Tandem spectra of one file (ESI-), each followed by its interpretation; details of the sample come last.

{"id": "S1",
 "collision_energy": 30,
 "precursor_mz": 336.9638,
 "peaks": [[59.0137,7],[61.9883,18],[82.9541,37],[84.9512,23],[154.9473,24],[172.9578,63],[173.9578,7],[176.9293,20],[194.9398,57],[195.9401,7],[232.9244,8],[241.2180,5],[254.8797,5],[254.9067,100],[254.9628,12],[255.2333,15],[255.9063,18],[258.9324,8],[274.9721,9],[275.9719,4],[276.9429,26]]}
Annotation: Reads as inorganic or metal-containing ion. RT = 0.2 min

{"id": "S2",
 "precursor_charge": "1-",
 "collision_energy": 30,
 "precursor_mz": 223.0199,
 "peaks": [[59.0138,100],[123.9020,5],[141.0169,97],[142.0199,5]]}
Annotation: Probably not a sample metabolite as such: salt cluster ion, C6H9O6Na2-. RT = 0.3 min

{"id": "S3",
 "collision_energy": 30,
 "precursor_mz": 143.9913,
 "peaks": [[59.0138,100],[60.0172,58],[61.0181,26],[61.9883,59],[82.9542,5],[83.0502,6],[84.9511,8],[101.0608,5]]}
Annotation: Probably not a sample metabolite as such: salt cluster ion, C2H3NO5Na-. The spectrum may be mixed. RT = 0.3 min

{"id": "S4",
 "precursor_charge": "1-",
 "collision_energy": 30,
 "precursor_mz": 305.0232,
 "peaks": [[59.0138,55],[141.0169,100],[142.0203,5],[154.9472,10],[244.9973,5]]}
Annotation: Probably not a sample metabolite as such: salt cluster ion, C8H12O8Na3-. RT = 0.3 min

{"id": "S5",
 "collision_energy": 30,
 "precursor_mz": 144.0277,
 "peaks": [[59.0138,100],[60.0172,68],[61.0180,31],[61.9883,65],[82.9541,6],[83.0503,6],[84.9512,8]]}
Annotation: By mass alone: 59.0138 C2H3O2-. No confident formula. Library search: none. The spectrum may be mixed. RT = 0.3 min

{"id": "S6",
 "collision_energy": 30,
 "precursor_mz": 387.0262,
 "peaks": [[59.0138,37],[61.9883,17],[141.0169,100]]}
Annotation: Probably not a sample metabolite as such: salt cluster ion, C10H15O10Na4-. RT = 0.3 min

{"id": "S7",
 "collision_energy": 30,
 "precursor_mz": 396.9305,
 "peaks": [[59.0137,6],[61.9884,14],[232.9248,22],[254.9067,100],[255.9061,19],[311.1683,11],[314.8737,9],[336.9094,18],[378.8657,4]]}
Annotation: Reads as inorganic or metal-containing ion. RT = 0.4 min

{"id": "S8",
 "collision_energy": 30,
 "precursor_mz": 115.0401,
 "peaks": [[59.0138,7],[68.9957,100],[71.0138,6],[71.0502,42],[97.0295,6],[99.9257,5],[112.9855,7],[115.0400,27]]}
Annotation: Losses from the precursor: CO2 to 71.0502. C5H7O3-; most likely C5H8O3 as [M-H]-. No structure assigned. The spectrum may be mixed. RT = 0.4 min

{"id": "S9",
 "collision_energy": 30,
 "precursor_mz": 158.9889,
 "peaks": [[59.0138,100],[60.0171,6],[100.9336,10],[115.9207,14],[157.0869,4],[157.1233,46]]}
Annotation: By mass alone: 59.0138 C2H3O2-. No confident formula. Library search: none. The spectrum may be mixed. RT = 0.7 min

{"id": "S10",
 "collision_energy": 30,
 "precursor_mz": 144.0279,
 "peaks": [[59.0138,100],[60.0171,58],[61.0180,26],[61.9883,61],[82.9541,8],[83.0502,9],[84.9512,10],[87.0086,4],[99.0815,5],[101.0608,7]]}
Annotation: By mass alone: 59.0138 C2H3O2-. No confident formula. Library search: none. The spectrum may be mixed. RT = 0.9 min

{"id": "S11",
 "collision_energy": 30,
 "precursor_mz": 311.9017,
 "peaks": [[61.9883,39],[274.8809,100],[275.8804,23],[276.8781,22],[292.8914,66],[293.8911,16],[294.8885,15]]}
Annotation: Reads as inorganic or metal-containing ion. RT = 1.5 min

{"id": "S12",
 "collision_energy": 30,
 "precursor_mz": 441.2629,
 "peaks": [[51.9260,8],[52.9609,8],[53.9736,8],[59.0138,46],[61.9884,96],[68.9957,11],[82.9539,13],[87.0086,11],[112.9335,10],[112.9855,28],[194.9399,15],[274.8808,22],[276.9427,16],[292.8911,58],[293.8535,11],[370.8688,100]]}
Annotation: By mass alone: 87.0086 C3H3O3-, 59.0138 C2H3O2-. No confident formula. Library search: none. RT = 2.2 min

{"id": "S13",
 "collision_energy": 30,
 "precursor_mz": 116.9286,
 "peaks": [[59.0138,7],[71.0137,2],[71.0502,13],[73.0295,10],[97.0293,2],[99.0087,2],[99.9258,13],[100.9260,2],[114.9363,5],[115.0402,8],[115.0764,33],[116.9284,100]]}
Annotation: No confident formula. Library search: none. The spectrum may be mixed. RT = 2.4 min

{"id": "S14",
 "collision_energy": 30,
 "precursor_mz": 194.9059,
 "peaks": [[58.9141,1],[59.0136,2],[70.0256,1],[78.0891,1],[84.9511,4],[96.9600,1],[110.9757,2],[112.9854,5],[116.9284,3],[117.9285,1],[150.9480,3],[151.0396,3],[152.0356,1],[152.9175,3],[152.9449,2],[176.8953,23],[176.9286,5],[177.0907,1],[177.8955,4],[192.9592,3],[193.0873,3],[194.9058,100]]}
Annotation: Reads as inorganic or metal-containing ion. RT = 2.5 min

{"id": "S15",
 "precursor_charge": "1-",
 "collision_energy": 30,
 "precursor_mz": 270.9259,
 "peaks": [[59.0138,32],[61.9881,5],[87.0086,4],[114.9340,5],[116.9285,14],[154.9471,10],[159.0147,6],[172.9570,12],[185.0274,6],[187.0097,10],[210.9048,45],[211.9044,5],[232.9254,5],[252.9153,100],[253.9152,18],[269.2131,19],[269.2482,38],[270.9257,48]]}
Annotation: Losses from the precursor: H2O to 252.9153, C2H4O2 to 210.9048. By mass alone: 59.0138 C2H3O2-. No confident formula. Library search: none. RT = 2.7 min

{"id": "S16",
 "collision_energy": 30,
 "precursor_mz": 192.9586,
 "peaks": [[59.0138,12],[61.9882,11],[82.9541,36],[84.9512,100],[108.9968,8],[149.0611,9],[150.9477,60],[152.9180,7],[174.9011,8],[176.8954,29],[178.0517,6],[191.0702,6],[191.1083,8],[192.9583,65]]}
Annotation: Reads as inorganic or metal-containing ion. RT = 2.7 min

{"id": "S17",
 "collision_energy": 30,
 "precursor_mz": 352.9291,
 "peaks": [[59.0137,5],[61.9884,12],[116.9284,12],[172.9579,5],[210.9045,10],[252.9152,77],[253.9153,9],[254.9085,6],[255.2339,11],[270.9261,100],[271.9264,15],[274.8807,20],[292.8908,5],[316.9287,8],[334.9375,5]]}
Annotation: Reads as inorganic or metal-containing ion. RT = 2.8 min

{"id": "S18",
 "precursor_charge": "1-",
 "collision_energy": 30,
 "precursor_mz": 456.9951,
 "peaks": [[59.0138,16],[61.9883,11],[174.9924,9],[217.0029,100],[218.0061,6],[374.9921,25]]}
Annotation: Reads as metal adduct ion. RT = 2.8 min

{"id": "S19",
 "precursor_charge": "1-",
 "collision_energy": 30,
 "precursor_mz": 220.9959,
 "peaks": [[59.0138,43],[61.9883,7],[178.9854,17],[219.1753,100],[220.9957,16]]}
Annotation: Losses from the precursor: C2H2O to 178.9854. By mass alone: 59.0138 C2H3O2-. No confident formula. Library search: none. RT = 2.9 min

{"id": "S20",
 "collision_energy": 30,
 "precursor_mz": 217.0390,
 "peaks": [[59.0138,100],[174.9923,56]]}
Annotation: Losses from the precursor: C3H6 to 174.9923. By mass alone: 59.0138 C2H3O2-. Tentative formulas, best first: C5H13O7S- (80% of fragment height). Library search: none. The spectrum may be mixed. RT = 2.9 min

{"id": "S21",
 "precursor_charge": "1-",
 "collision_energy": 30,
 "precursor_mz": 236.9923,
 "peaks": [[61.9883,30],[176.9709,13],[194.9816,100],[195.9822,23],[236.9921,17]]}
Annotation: Reads as inorganic or metal-containing ion. RT = 2.9 min

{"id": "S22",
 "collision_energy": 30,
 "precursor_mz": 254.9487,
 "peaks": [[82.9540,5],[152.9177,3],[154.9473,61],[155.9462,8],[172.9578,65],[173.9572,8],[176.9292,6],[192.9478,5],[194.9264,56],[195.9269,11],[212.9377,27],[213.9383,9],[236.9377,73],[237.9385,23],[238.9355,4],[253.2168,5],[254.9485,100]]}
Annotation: Reads as inorganic or metal-containing ion. The spectrum may be mixed. RT = 2.9 min

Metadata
Instrument: Thermo Q Exactive Orbitrap
Study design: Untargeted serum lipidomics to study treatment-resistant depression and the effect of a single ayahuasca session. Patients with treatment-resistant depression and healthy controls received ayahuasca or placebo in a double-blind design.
Run type: blank
Run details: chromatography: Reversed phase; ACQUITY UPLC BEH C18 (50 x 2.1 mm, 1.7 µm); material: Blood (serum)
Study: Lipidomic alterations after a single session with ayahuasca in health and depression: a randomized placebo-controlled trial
